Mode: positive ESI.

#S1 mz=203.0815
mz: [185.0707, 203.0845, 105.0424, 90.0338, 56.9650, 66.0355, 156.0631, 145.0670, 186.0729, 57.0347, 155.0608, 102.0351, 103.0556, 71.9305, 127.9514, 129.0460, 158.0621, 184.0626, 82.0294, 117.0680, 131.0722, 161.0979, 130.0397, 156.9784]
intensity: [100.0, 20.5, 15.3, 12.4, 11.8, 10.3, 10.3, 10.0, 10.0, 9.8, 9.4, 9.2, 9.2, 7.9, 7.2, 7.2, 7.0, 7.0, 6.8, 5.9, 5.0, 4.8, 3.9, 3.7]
ion: ["C11H9N2O+ (loss of H2O)", null, null, "C6H4N+ (loss of C5H7NO2)", null, null, null, null, null, null, "C10H7N2+ (loss of CH4O2)", null, null, null, null, null, null, null, "C4H4NO+ (loss of C7H7NO)", null, null, null, null, null]
Interpretation: [M+H]+ of C11H10N2O2, probably Vasicinone, O=c1c2ccccc2nc2n1CCC2O. tR 0.3 min.
Ranked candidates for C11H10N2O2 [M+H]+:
  Vasicinone, O=c1c2ccccc2nc2n1CCC2O: 71%
  not listed: 29%

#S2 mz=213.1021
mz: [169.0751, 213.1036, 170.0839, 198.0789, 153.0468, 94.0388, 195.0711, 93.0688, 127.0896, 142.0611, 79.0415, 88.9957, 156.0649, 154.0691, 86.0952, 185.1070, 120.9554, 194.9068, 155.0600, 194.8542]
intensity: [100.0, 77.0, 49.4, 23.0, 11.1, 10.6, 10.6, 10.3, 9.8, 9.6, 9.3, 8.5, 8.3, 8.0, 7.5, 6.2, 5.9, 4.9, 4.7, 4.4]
ion: ["C11H9N2+ (loss of C2H4O)", "C13H13N2O+ precursor", "C11H10N2+•", "C12H10N2O+•", null, null, null, null, null, null, null, null, null, null, null, "C12H13N2+ (loss of CO)", null, null, "C10H7N2+ (loss of C3H6O)", null]
Interpretation: Ion C13H13N2O+, likely [M+H]+ of C13H12N2O; structure open. A better scan would help confirm this. tR 0.3 min.
Ranked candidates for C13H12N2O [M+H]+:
  Harmine, COc1ccc2c(c1)[nH]c1c(C)nccc12: 35%
  6-Methoxyharman, COc1ccc2[nH]c3c(C)nccc3c2c1: 11%
  not listed: 54%

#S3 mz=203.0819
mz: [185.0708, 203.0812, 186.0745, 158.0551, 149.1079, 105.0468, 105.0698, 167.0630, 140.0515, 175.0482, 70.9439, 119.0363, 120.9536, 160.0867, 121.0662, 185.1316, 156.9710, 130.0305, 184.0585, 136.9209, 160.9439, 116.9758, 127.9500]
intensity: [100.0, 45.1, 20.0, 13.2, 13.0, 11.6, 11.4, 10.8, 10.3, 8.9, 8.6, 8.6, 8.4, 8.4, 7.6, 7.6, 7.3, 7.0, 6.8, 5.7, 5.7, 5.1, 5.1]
ion: ["C11H9N2O+ (loss of H2O)", "C11H11N2O2+ precursor", null, null, null, null, "C8H9+ (loss of C3H2N2O2)", null, null, null, null, null, null, null, null, null, null, null, null, null, null, null, null]
Interpretation: Ion C11H11N2O2+, likely [M+H]+ of C11H10N2O2; structure open. tR 0.3 min.
Ranked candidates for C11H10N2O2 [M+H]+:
  Vasicinone, O=c1c2ccccc2nc2n1CCC2O: 29%
  4-(4-methyl-3-pyridinyl)-1H-pyrrole-3-carboxylic acid, Cc1ccncc1-c1c[nH]cc1C(=O)O: 4%
  not listed: 67%

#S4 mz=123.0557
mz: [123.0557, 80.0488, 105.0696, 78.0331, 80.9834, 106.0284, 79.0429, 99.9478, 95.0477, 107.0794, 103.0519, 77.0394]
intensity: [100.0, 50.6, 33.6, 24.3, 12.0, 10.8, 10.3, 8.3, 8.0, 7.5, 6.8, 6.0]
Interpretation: Ion formula probably C6H7N2O+. A better scan would help confirm this. tR 0.3 min.

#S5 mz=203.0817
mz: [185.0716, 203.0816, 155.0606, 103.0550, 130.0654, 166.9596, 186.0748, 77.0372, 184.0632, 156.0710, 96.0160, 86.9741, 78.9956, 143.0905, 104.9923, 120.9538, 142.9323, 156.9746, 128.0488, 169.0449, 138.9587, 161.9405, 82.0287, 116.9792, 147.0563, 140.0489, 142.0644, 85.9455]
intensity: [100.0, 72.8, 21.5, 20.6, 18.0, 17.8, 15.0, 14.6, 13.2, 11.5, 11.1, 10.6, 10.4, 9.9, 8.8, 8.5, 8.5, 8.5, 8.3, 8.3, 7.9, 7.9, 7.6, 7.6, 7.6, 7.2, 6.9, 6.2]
ion: ["C11H9N2O+ (loss of H2O)", "C11H11N2O2+ precursor", "C10H7N2+ (loss of CH4O2)", "C8H7+ (loss of C3H4N2O2)", "C9H8N+ (loss of C2H3NO2)", null, null, null, "C11H8N2O+•", null, null, null, null, null, null, null, null, null, "C9H6N+ (loss of C2H5NO2)", null, null, null, "C4H4NO+ (loss of C7H7NO)", null, "C8H7N2O+ (loss of C3H4O)", "C10H6N+ (loss of CH5NO2)", "C10H8N+ (loss of CH3NO2)", null]
Interpretation: Tentatively Vasicinone, O=c1c2ccccc2nc2n1CCC2O (C11H10N2O2, [M+H]+). tR 0.3 min.
Ranked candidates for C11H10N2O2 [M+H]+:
  Vasicinone, O=c1c2ccccc2nc2n1CCC2O: 58%
  not listed: 42%

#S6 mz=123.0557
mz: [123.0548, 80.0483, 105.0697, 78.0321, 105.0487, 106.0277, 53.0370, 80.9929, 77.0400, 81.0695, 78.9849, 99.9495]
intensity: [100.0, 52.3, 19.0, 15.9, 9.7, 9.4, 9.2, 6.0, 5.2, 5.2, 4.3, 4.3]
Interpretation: The ion is C6H7N2O+. A better scan would help confirm this. tR 0.4 min.

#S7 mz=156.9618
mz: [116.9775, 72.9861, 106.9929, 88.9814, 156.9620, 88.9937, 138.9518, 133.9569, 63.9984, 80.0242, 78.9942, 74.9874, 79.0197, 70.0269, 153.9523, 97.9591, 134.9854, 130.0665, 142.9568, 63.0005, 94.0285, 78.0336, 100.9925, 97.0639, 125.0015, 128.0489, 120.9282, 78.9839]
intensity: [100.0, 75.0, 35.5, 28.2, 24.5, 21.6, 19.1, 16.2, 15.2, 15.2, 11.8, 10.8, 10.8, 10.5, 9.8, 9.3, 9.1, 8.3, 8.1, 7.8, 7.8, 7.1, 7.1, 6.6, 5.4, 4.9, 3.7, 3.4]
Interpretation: Mass differences fit H2O to 138.9518. No confident formula. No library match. tR 0.4 min.

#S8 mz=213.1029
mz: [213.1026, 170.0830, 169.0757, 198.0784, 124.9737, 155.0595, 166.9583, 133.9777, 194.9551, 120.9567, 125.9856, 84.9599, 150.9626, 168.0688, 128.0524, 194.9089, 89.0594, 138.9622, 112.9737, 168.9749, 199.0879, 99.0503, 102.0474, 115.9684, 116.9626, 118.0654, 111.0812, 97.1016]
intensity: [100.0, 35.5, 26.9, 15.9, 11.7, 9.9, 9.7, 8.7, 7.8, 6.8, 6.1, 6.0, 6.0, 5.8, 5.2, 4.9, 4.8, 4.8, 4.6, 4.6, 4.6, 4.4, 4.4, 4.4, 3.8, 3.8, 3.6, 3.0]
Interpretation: Ion C13H13N2O+, likely [M+H]+ of C13H12N2O; structure open. tR 0.4 min.

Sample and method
Organism: Pseudomonas aeruginosa
Mass spectrometer: timsTOF Pro
Preparation in this study: Cell pellets extracted in methanol with internal standards, dried, resuspended in 50% acetonitrile with 0.1% formic acid; reversed-phase C18 UHPLC on a Bruker timsTOF Pro, ESI positive.
Time: grown to OD600 about 2
Material: bacterial cell pellet
Medium: LB medium
Strain: isolate MHH17546
Method: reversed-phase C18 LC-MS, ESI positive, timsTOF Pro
Extract: methanol
Study: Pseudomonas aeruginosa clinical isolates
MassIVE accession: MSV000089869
